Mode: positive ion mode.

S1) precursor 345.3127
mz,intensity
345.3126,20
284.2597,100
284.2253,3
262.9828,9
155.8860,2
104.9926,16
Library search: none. Tentative formulas, best first: C19H41N2O3+, score 0.10. Observed at 199 s.

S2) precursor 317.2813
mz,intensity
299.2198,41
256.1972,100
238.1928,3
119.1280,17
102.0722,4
Tentative composition C17H37N2O3+. A better scan would help confirm this. Much of the strong signal is not assigned to this ion. Observed at 201 s.

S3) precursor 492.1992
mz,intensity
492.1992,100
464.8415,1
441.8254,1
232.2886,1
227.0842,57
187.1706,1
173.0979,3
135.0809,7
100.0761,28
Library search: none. No confident formula. Fragments with one fitting formula: 135.0809 C9H11O+, 100.0761 C5H10NO+. Observed at 201 s.

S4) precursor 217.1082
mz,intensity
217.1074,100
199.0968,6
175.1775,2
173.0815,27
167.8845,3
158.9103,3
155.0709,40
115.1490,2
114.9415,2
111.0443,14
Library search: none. Tentative formulas, best first: C10H17O5+, score 0.89. The first would be C10H16O5 as [M+H]+. Under C10H17O5+: assigned ions: 199.0968 C10H15O4+, 173.0815 C8H13O4+, 155.0709 C8H11O3+, 111.0443 C6H7O2+. Losses from the precursor: H2O to 199.0968. Observed at 201 s.

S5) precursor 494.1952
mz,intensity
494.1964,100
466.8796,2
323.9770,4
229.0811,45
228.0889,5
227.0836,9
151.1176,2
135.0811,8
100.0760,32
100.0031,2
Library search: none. No confident formula. Fragments with one fitting formula: 135.0811 C9H11O+, 100.0760 C5H10NO+. Observed at 203 s.

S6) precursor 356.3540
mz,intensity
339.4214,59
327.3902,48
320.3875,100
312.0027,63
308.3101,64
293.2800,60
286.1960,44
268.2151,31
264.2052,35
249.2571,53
Tentative composition C22H46NO2+. Much of the strong signal is not assigned to this ion. Observed at 207 s.

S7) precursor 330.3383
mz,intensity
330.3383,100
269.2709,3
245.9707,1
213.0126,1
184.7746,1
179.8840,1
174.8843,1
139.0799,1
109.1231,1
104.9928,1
Tentative composition C20H44NO2+. Observed at 210 s.

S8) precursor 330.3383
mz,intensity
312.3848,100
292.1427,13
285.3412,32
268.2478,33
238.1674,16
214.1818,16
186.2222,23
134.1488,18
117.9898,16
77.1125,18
Tentative composition C20H44NO2+. Much of the strong signal is not assigned to this ion. Observed at 210 s.

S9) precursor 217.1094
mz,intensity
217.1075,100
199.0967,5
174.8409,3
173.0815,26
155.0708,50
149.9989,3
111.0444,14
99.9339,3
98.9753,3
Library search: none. No confident formula. Fragments with one fitting formula: 173.0815 C8H13O4+, 155.0708 C8H11O3+, 111.0444 C6H7O2+. Observed at 215 s.

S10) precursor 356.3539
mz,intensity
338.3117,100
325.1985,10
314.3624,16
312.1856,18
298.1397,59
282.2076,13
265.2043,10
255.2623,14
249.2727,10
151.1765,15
Tentative composition C22H46NO2+. Much of the strong signal is not assigned to this ion. Observed at 218 s.

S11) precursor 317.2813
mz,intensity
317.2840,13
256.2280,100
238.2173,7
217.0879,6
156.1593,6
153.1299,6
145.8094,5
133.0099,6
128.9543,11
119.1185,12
Ion C17H37N2O3+, likely [M+H]+ of C17H36N2O3; structure open. A better scan would help confirm this. Confidence 0.78. Observed at 218 s.
Candidates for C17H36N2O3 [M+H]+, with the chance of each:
O=C(CCCCCCCCCCCO)NCCCNCCO (in silico), p=0.06
CCCCCCCCCC(O)CC(=O)NCCCNCCO (in silico), p=0.06
not listed, p=0.88
Annotated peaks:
317.2840 C17H37N2O3+ precursor
256.2280 C15H30NO2+ (C2H7NO lost)
238.2173 C15H28NO+ (C2H9NO2 lost)
119.1185 C5H15N2O+

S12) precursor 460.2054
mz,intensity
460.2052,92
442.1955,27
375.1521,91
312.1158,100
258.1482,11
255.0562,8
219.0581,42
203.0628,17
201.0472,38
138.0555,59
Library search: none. No confident formula. Losses from the precursor: H2O to 442.1955. Fragments with one fitting formula: 138.0555 C7H8NO2+. Observed at 222 s.

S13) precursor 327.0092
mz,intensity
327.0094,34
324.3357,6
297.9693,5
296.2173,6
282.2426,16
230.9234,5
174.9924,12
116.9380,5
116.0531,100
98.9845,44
Tentative composition C9H19Cl3O4P+. A better scan would help confirm this. Observed at 227 s.

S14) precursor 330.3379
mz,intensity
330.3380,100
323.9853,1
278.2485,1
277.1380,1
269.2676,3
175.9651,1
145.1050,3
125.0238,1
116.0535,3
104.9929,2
Tentative composition C20H44NO2+. Observed at 228 s.

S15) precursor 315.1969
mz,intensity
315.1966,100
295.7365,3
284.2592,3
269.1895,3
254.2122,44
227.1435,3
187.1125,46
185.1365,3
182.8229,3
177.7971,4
Tentative composition C20H27O3+. A better scan would help confirm this. Confidence 0.69. Observed at 228 s.
Candidates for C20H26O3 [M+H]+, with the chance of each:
CC(C)c1ccc2c(c1)C(=O)CC1C(C)(C(=O)O)CCCC21C, p=0.10
not listed, p=0.90
Annotated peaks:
315.1966 C20H27O3+ precursor
227.1435 C16H19O+ (C4H8O2 lost)
187.1125 C13H15O+

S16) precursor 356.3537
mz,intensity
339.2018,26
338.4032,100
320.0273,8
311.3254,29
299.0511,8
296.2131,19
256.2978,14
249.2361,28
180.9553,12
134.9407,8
Ion formula C22H46NO2+; adduct and structure open. Much of the strong signal is not assigned to this ion. Observed at 230 s.

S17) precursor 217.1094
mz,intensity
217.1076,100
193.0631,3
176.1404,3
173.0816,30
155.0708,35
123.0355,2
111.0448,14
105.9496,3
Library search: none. No confident formula. Fragments with one fitting formula: 173.0816 C8H13O4+, 155.0708 C8H11O3+, 111.0448 C6H7O2+. Observed at 234 s.

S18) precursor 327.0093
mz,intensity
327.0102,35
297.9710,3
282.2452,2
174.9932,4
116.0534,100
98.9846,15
Tentative composition C9H19Cl3O4P+. A better scan would help confirm this. Much of the strong signal is not assigned to this ion. Observed at 238 s.

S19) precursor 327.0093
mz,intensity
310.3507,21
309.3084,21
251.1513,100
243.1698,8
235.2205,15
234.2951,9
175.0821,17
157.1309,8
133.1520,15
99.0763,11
Tentative composition C9H19Cl3O4P+. A better scan would help confirm this. Much of the strong signal is not assigned to this ion. Observed at 238 s.

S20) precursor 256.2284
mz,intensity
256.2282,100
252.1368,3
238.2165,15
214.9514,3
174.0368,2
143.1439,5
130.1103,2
Tentative composition C15H30NO2+. A better scan would help confirm this. Confidence 0.77. Observed at 240 s.
Annotated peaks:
256.2282 C15H30NO2+ precursor
238.2165 C15H28NO+ (H2O lost)
143.1439 C9H19O+

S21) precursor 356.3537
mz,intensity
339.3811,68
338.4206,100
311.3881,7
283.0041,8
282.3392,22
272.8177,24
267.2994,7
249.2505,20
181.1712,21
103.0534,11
Tentative composition C22H46NO2+. Much of the strong signal is not assigned to this ion. Observed at 252 s.

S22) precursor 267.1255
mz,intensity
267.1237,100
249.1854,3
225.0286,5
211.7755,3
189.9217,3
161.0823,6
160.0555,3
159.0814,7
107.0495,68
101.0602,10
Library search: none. No confident formula. Fragments with one fitting formula: 107.0495 C7H7O+, 101.0602 C5H9O2+. Observed at 261 s.

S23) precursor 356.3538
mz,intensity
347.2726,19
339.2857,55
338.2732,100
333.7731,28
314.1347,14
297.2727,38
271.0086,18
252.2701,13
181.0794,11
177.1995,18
Tentative composition C22H46NO2+. Much of the strong signal is not assigned to this ion. Observed at 263 s.

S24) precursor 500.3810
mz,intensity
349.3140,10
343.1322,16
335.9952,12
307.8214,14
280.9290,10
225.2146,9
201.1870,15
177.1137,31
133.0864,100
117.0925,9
Ion C24H54NO9+, likely [M+NH4]+ of C24H50O9; structure open. Likely class: Organooxygen compounds. A better scan would help confirm this. Confidence 0.92. Observed at 282 s.
Candidates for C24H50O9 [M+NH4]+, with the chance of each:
CCCCCCCCOCCOCCOCCOCCOCCOCCOCCOCCO, p=0.42
CCCCC(CC)COCCOCCOCCOCCOCCOCCOCCOCCO, p=0.08
not listed, p=0.50
Annotated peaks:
177.1137 C8H17O4+
133.0864 C6H13O3+

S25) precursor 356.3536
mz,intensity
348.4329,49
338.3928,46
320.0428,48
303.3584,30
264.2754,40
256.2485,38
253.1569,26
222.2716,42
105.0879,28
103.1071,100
Tentative composition C22H46NO2+. Much of the strong signal is not assigned to this ion. Observed at 285 s.

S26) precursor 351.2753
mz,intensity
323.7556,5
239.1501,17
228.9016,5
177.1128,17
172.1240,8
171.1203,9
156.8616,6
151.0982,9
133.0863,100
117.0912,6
Tentative composition C18H39O6+. A better scan would help confirm this. Confidence 0.73. Observed at 287 s.
Candidates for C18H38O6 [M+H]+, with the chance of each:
3,6,9,12,15-Pentaoxatricosan-1-ol, CCCCCCCCOCCOCCOCCOCCOCCO, p=0.29
CCCCC(CCC)OCCOCCOCCOCCOCCO, p=0.04
not listed, p=0.67
Annotated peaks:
239.1501 C10H23O6+
177.1128 C8H17O4+
133.0863 C6H13O3+
117.0912 C6H13O2+

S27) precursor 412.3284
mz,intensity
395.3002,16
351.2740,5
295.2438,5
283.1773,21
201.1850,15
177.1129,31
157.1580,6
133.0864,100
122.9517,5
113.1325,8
Tentatively CCCCCCCCOCCOCCOCCOCCOCCOCCO (C20H42O7, [M+NH4]+). Confidence 0.53. Observed at 290 s.
Candidates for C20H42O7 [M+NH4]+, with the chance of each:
CCCCCCCCOCCOCCOCCOCCOCCOCCO, p=0.53
not listed, p=0.47
Annotated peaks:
395.3002 C20H43O7+ (NH3 lost)
351.2740 C18H39O6+ (C2H7NO lost)
283.1773 C12H27O7+
201.1850 C12H25O2+
177.1129 C8H17O4+
133.0864 C6H13O3+
113.1325 C8H17+

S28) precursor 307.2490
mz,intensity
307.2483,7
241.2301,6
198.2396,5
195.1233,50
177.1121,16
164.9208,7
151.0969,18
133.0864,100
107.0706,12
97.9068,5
Likely CCCCCCCCOCCOCCOCCOCCO (C16H34O5, [M+H]+). Likely class: Organooxygen compounds. Confidence 0.81. Observed at 292 s.
Candidates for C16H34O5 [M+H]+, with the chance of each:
CCCCCCCCOCCOCCOCCOCCO, p=0.81
not listed, p=0.19
Annotated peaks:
307.2483 C16H35O5+ precursor
195.1233 C8H19O5+ (*OCCOCCOCCOCCO)
177.1121 C8H17O4+ (*CCOCCOCCOCCO)
151.0969 C6H15O4+ (*OCCOCCOCCO)
133.0864 C6H13O3+ (*CCOCCOCCO)
107.0706 C4H11O3+ (*OCCOCCO)

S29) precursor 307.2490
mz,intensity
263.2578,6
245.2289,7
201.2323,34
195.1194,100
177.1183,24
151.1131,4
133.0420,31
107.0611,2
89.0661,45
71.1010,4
Tentative composition C16H35O5+. Much of the strong signal is not assigned to this ion. Observed at 293 s.

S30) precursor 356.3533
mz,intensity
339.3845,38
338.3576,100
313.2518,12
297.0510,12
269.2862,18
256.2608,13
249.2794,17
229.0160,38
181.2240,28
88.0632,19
Ion formula C22H46NO2+; adduct and structure open. Much of the strong signal is not assigned to this ion. Observed at 296 s.

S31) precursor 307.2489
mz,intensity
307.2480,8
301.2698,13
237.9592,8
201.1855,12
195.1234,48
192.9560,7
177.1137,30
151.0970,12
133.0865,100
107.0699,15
Likely CCCCCCCCOCCOCCOCCOCCO (C16H34O5, [M+H]+). Likely class: Organooxygen compounds. Confidence 0.81. Observed at 302 s.
Candidates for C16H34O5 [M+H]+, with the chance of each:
CCCCCCCCOCCOCCOCCOCCO, p=0.81
not listed, p=0.19
Annotated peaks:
307.2480 C16H35O5+ precursor
201.1855 C12H25O2+ (*CCOCCOCCCCCCCC)
195.1234 C8H19O5+ (*OCCOCCOCCOCCO)
177.1137 C8H17O4+ (*CCOCCOCCOCCO)
151.0970 C6H15O4+ (*OCCOCCOCCO)
133.0865 C6H13O3+ (*CCOCCOCCO)
107.0699 C4H11O3+ (*OCCOCCO)

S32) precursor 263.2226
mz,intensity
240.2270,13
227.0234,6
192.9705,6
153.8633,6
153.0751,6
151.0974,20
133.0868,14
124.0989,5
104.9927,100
Ion formula C14H31O4+; adduct and structure open. A better scan would help confirm this. Much of the strong signal is not assigned to this ion. Observed at 303 s.

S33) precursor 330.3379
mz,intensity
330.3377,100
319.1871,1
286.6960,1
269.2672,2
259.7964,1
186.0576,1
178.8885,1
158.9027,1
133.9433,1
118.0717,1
Tentative composition C20H44NO2+. Observed at 313 s.

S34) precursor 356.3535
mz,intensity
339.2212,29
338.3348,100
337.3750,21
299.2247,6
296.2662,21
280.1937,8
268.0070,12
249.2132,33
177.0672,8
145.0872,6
Ion formula C22H46NO2+; adduct and structure open. Much of the strong signal is not assigned to this ion. Observed at 323 s.

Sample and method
Source: Homo sapiens
Instrument: LTQ Orbitrap Velos
Sample metadata: treatment: viral protein NSP10 plasmid; strain: HEK293T; time: 48 h; material: cells
Title: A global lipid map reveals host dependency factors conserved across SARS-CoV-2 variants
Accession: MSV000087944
